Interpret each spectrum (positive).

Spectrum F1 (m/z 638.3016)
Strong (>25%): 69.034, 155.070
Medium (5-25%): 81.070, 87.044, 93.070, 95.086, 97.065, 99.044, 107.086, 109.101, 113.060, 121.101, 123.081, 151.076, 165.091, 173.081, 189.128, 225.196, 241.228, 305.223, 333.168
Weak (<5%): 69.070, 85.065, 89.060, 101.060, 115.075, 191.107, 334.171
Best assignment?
Small ions: 173.081 C8H13O4+, 165.091 C10H13O2+, 155.070 C8H11O3+, 151.076 C9H11O2+, 123.081 C8H11O+, 121.101 C9H13+, 113.060 C6H9O2+, 109.101 C8H13+, 107.086 C8H11+, 99.044 C5H7O2+, 97.065 C6H9O+, 95.086 C7H11+, 93.070 C7H9+, 87.044 C4H7O2+, 81.070 C6H9+, 69.034 C4H5O+. No formula scored well. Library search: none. RT = 4.2 min

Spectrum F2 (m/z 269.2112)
Strong (>25%): 57.070 [C4H9+], 69.070 [C5H9+], 72.045, 81.070 [C6H9+ (loss of C10H20O3)], 85.101 [C6H13+ (loss of C10H16O3)], 95.086 [C7H11+ (loss of C9H18O3)], 109.101 [C8H13+ (loss of C8H16O3)], 113.096 [C7H13O+ (loss of C9H16O2)], 121.101 [C9H13+ (loss of C7H16O3)], 251.201 [C16H27O2+ (loss of H2O)]
Medium (5-25%): 55.055 [C4H7+], 67.055 [C5H7+], 73.040, 79.055 [C6H7+ (loss of C10H22O3)], 83.086 [C6H11+ (loss of C10H18O3)], 93.070 [C7H9+ (loss of C9H20O3)], 97.101 [C7H13+ (loss of C9H16O3)], 107.086 [C8H11+ (loss of C8H18O3)], 119.086 [C9H11+ (loss of C7H18O3)], 123.081 [C8H11O+ (loss of C8H18O2)], 123.117 [C9H15+ (loss of C7H14O3)], 135.117 [C10H15+ (loss of C6H14O3)], 149.133 [C11H17+ (loss of C5H12O3)], 169.134, 183.149, 205.195 [C15H25+ (loss of CH2O2 + H2O)], 210.222, 233.190 [C16H25O+ (loss of 2 H2O)]
What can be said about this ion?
Tentative composition C16H29O3+. A better scan would help confirm this. RT = 4.3 min

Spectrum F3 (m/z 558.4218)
Strong (>25%): 59.050 [C3H7O+], 117.091 [C6H13O2+]
Medium (5-25%): 57.034 [C3H5O+], 85.029 [C4H5O2+], 89.060 [C4H9O2+ (piece *COC(C)CO)], 115.076 [C6H11O2+], 175.133 [C9H19O3+], 230.248 [C14H32NO+], 274.274 [C16H36NO2+], 275.278
Weak (<5%): 123.081 [C8H11O+]
Identity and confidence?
Likely PPG (9), CC(O)COC(C)COC(C)COC(C)COC(C)COC(C)COC(C)COC(C)COC(C)CO (C27H56O10, [M+NH4]+). Likely class: Organooxygen compounds. RT = 4.1 min.
Chance of each structure for C27H56O10 [M+NH4]+: PPG (9), CC(O)COC(C)COC(C)COC(C)COC(C)COC(C)COC(C)COC(C)COC(C)CO, p=0.78; other, p=0.22

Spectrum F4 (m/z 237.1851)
Strong (>25%): 57.070 [C4H9+ (loss of C11H16O2)], 69.070 [C5H9+ (loss of C10H16O2)], 81.070 [C6H9+ (loss of C9H16O2)], 83.086 [C6H11+ (loss of C9H14O2)], 93.070 [C7H9+ (loss of C8H16O2)], 95.086 [C7H11+ (loss of C8H14O2)], 97.101 [C7H13+ (loss of C8H12O2)], 107.086 [C8H11+ (loss of C7H14O2)], 109.101 [C8H13+ (loss of C7H12O2)], 121.101 [C9H13+ (loss of C6H12O2)], 123.081 [C8H11O+ (loss of C7H14O)], 135.117 [C10H15+ (loss of C5H10O2)], 137.096 [C9H13O+ (loss of C6H12O)], 142.159, 151.112 [C10H15O+ (loss of C5H10O)], 161.133 [C12H17+ (loss of C3H8O2)], 177.164 [C13H21+ (loss of C2H4O2)], 179.143 [C12H19O+ (loss of C3H6O)], 205.123, 209.118, 219.175 [C15H23O+ (loss of H2O)], 220.146, 237.185 [C15H25O2+ (precursor)]
Medium (5-25%): 111.081 [C7H11O+ (loss of C8H14O)], 113.060 [C6H9O2+ (loss of C9H16)], 119.086 [C9H11+ (loss of C6H14O2)], 123.117 [C9H15+ (loss of C6H10O2)], 175.148 [C13H19+ (loss of C2H6O2)]
What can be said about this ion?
Composition C15H25O2+; not identified further. RT = 4.3 min

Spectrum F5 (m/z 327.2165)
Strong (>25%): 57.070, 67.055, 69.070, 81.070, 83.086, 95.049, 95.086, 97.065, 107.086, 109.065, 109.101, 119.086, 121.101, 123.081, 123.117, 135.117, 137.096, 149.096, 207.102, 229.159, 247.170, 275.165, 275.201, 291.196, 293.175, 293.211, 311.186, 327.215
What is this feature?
Losses from the precursor: 2 H2O to 291.196. Tentative formulas, best first: C18H31O5+ (96% of fragment height). Assuming C18H31O5+: main product ions: 311.186 C17H27O5+, 293.175 C17H25O4+, 291.196 C18H27O3+, 275.165 C17H23O3+, 247.170 C16H23O2+, 229.159 C16H21O+, 149.096 C10H13O+, 137.096 C9H13O+, 135.117 C10H15+, 123.117 C9H15+, 123.081 C8H11O+, 121.101 C9H13+, 119.086 C9H11+, 109.101 C8H13+, 109.065 C7H9O+, 107.086 C8H11+, 97.065 C6H9O+, 95.086 C7H11+, 95.049 C6H7O+, 83.086 C6H11+, 81.070 C6H9+, 69.070 C5H9+, 67.055 C5H7+, 57.070 C4H9+. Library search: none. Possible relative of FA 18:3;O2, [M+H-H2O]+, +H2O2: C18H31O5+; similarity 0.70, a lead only. RT = 4.1 min

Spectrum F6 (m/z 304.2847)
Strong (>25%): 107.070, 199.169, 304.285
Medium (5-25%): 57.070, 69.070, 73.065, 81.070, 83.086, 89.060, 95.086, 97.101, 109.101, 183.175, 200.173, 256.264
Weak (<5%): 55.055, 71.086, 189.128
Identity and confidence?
Composition C17H38NO3+; not identified further. Another ion of the same compound would help confirm this. RT = 4.4 min

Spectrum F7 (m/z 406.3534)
Strong (>25%): 67.055 [C5H7+], 79.055 [C6H7+], 81.070 [C6H9+], 91.054 [C7H7+], 93.070 [C7H9+], 95.086 [C7H11+], 97.065 [C6H9O+], 99.081 [C6H11O+], 105.070 [C8H9+], 107.086 [C8H11+], 109.101 [C8H13+], 119.086 [C9H11+], 121.101 [C9H13+], 123.081 [C8H11O+], 125.096 [C8H13O+], 131.086 [C10H11+], 133.101 [C10H13+], 135.117 [C10H15+], 145.101 [C11H13+], 147.117 [C11H15+], 159.117 [C12H15+], 256.264 [C16H34NO+ (loss of C6H14O4)], 275.201, 277.217, 300.290 [C18H38NO2+ (loss of C4H10O3)], 406.354 [C22H48NO5+ (precursor)]
Medium (5-25%): 69.070 [C5H9+], 149.133 [C11H17+]
Identity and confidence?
Tentative composition C22H48NO5+. The call may need more than this one scan. RT = 4.2 min.
Chance of each structure for C22H47NO5 [M+H]+: CCCCCCCCCCCCN(CCOCCO)CCOCCOCCO, p=0.39; other, p=0.61

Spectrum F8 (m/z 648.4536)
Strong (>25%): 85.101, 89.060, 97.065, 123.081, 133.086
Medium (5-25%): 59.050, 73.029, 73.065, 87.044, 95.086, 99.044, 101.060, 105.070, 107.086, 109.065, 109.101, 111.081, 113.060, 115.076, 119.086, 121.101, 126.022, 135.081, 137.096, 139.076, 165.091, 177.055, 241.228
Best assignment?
Small ions: 139.076 C8H11O2+, 137.096 C9H13O+, 135.081 C9H11O+, 133.086 C6H13O3+, 123.081 C8H11O+, 121.101 C9H13+, 119.086 C9H11+, 115.076 C6H11O2+, 113.060 C6H9O2+, 111.081 C7H11O+, 109.101 C8H13+, 109.065 C7H9O+, 107.086 C8H11+, 105.070 C8H9+, 101.060 C5H9O2+, 99.044 C5H7O2+, 97.065 C6H9O+, 95.086 C7H11+, 89.060 C4H9O2+, 87.044 C4H7O2+, 85.101 C6H13+, 73.065 C4H9O+, 73.029 C3H5O2+, 59.050 C3H7O+. Possible markers: 133.086 (polyethylene glycol unit), 89.060 (polyethylene glycol unit). No formula scored well. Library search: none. RT = 4.0 min

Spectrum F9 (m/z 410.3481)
Strong (>25%): 89.060, 133.086, 195.123 [C8H19O5+]
Medium (5-25%): 69.045, 95.086 [C7H11+], 107.070 [C4H11O3+], 109.101 [C8H13+], 121.101 [C9H13+], 123.081 [C8H11O+], 151.097 [C6H15O4+], 177.112, 196.126
Weak (<5%): 69.070 [C5H9+], 81.070 [C6H9+], 85.029 [C4H5O2+], 283.176
Annotation?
Ion C21H48NO6+, likely [M+NH4]+ of C21H44O6; structure open. RT = 4.4 min

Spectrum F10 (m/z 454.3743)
Strong (>25%): 89.060 [C4H9O2+], 133.086 [C6H13O3+], 239.149 [C10H23O6+]
Medium (5-25%): 151.097 [C6H15O4+], 177.112 [C8H17O4+], 195.123 [C8H19O5+], 240.153
Weak (<5%): 90.063, 134.089
Best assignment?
Tentatively CCCCCCCCCCCOCCOCCOCCOCCOCCOCCO or a related isomer (C23H48O7, [M+NH4]+). RT = 4.4 min

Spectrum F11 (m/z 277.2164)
Strong (>25%): 67.055 [C5H7+], 81.070 [C6H9+ (loss of C12H20O2)], 93.070 [C7H9+ (loss of C11H20O2)], 95.086 [C7H11+ (loss of C11H18O2)], 107.086 [C8H11+ (loss of C10H18O2)], 109.101 [C8H13+ (loss of C10H16O2)], 121.101 [C9H13+ (loss of C9H16O2)], 123.081 [C8H11O+ (loss of C10H18O)], 135.117 [C10H15+ (loss of C8H14O2)], 149.024, 163.112 [C11H15O+ (loss of C7H14O)], 171.138 [C10H19O2+ (loss of C8H10)], 277.217 [C18H29O2+ (precursor)]
Medium (5-25%): 55.055 [C4H7+], 57.070 [C4H9+], 69.070 [C5H9+], 71.086 [C5H11+], 79.055 [C6H7+ (loss of C12H22O2)], 105.070 [C8H9+ (loss of C10H20O2)], 119.086 [C9H11+ (loss of C9H18O2)], 123.117 [C9H15+ (loss of C9H14O2)], 133.101 [C10H13+ (loss of C8H16O2)], 137.096 [C9H13O+ (loss of C9H16O)], 147.117 [C11H15+ (loss of C7H14O2)], 149.096 [C10H13O+ (loss of C8H16O)], 149.133 [C11H17+ (loss of C7H12O2)], 161.133 [C12H17+ (loss of C6H12O2)], 259.206 [C18H27O+ (loss of H2O)]
Identity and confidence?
Composition C18H29O2+; not identified further. RT = 4.3 min

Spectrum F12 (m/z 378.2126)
Strong (>25%): 55.055 [C4H7+], 57.034 [C3H5O+], 69.070 [C5H9+], 89.060 [C4H9O2+], 97.065 [C6H9O+], 97.101 [C7H13+], 99.044 [C5H7O2+], 133.086 [C6H13O3+], 195.123 [C8H19O5+ (loss of C9H13NO3)]
Medium (5-25%): 59.050 [C3H7O+], 67.055 [C5H7+], 71.050 [C4H7O+], 81.070 [C6H9+], 83.086 [C6H11+], 85.065 [C5H9O+], 93.070 [C7H9+], 95.086 [C7H11+], 99.081 [C6H11O+], 101.060 [C5H9O2+], 109.101 [C8H13+], 111.081 [C7H11O+], 111.117 [C8H15+], 113.060 [C6H9O2+], 115.076 [C6H11O2+], 121.101 [C9H13+], 123.081 [C8H11O+], 141.091 [C8H13O2+], 151.097 [C6H15O4+]
What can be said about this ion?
Ion C17H32NO8+, likely [M+NH4]+ of C17H28O8; structure open. RT = 4.4 min.
Chance of each structure for C17H28O8 [M+NH4]+: C(OCC(COCC1CO1)(COCC1CO1)COCC1CO1)C1CO1, p=0.37; other, p=0.63

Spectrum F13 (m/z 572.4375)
Strong (>25%): 89.060 [C4H9O2+], 133.086 [C6H13O3+]
Medium (5-25%): 69.070 [C5H9+], 87.044 [C4H7O2+], 97.101 [C7H13+], 111.117 [C8H15+], 123.081 [C8H11O+], 151.097 [C6H15O4+], 177.112 [C8H17O4+], 195.123 [C8H19O5+], 239.149 [C10H23O6+], 371.228 [C16H35O9+], 397.236
Weak (<5%): 83.086 [C6H11+], 90.063, 97.065 [C6H9O+], 107.070 [C4H11O3+], 134.090, 283.176 [C12H27O7+]
What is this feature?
Ion C28H62NO10+, likely [M+NH4]+ of C28H58O10; structure open. RT = 4.4 min.
Chance of each structure for C28H58O10 [M+NH4]+: CCCCCCCCCCC(O)COCCOCCOCCOCCOCCOCCOCCOCCO, p=0.19; OCCCCCCCCCCCCOCCOCCOCCOCCOCCOCCOCCOCCO (in silico), p=0.11; other, p=0.70

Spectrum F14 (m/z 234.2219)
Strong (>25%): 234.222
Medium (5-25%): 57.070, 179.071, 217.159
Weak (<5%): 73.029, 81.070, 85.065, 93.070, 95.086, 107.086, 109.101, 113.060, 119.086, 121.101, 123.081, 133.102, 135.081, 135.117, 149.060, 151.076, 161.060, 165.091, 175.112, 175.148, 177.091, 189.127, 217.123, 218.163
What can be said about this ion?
Composition C16H28N+; not identified further. RT = 4.2 min

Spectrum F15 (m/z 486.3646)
Strong (>25%): 57.070 [C4H9+], 85.029 [C4H5O2+], 89.060 [C4H9O2+], 133.086 [C6H13O3+]
Medium (5-25%): 60.081, 73.065 [C4H9O+], 81.070 [C6H9+], 86.097, 95.086 [C7H11+], 116.071, 123.081 [C8H11O+], 162.113 [C7H16NO3+], 177.112 [C8H17O4+], 187.169 [C11H23O2+]
Weak (<5%): 69.070 [C5H9+], 87.044 [C4H7O2+], 90.063, 97.065 [C6H9O+], 99.117 [C7H15+], 109.101 [C8H13+], 117.091 [C6H13O2+], 121.101 [C9H13+], 231.196 [C13H27O3+]
What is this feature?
Tentative composition C23H52NO9+. The call may need more than this one scan. RT = 4.3 min

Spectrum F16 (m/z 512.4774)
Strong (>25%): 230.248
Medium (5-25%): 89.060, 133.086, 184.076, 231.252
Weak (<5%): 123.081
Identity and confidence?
Small ions: 133.086 C6H13O3+, 89.060 C4H9O2+. No formula scored well. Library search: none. RT = 4.1 min

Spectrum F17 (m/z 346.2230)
Strong (>25%): 70.066 [C4H8N+], 72.081 [C4H10N+], 81.070 [C6H9+], 95.086 [C7H11+], 97.065 [C6H9O+], 99.044 [C5H7O2+], 109.101 [C8H13+], 111.081 [C7H11O+], 113.060 [C6H9O2+], 330.280
Medium (5-25%): 55.055 [C4H7+], 67.055 [C5H7+], 69.070 [C5H9+], 71.050 [C4H7O+], 93.070 [C7H9+], 99.081 [C6H11O+], 101.060 [C5H9O2+], 105.070 [C8H9+], 107.086 [C8H11+], 115.076 [C6H11O2+], 119.086 [C9H11+], 121.101 [C9H13+], 123.081 [C8H11O+], 123.117 [C9H15+], 125.096 [C8H13O+], 133.101 [C10H13+], 137.096 [C9H13O+], 295.227
Identity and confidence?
Tentative composition C17H32NO6+. RT = 4.0 min

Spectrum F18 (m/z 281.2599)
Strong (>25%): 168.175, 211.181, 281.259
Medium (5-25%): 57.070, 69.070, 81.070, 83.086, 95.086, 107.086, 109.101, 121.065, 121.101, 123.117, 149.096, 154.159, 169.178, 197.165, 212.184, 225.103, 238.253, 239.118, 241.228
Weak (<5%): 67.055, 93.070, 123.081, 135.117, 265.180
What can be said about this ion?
Losses from the precursor: HNCO to 238.253. Small ions: 168.175 C11H22N+, 154.159 C10H20N+, 123.117 C9H15+, 121.101 C9H13+, 109.101 C8H13+, 107.086 C8H11+, 95.086 C7H11+, 83.086 C6H11+, 81.070 C6H9+, 69.070 C5H9+, 57.070 C4H9+. Tentative formulas, best first: C17H33N2O+ (83% of fragment height). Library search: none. RT = 4.3 min

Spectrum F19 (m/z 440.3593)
Strong (>25%): 89.060 [C4H9O2+], 133.086 [C6H13O3+], 239.149 [C10H23O6+]
Medium (5-25%): 69.070 [C5H9+], 81.070 [C6H9+], 85.029 [C4H5O2+], 95.086 [C7H11+], 97.101 [C7H13+], 107.070 [C4H11O3+], 109.101 [C8H13+], 123.081 [C8H11O+], 134.089, 151.097 [C6H15O4+], 177.055, 177.112 [C8H17O4+], 195.123 [C8H19O5+], 240.153
Weak (<5%): 83.086 [C6H11+], 90.063, 111.117 [C8H15+]
Annotation?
Ion C22H50NO7+, likely [M+NH4]+ of C22H46O7; structure open. RT = 4.2 min.
Chance of each structure for C22H46O7 [M+NH4]+: OCCCCCCCCCCCCOCCOCCOCCOCCOCCO, p=0.21; CCCCCCCCCCC(O)COCCOCCOCCOCCOCCO, p=0.05; other, p=0.74

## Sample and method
Sample origin: Mus musculus
Instrument: Q Exactive
Material: feces
Method: C18 positive mode DDA Q Exactive
Project: Maternal Infant Mouse Antibiotics
Accession: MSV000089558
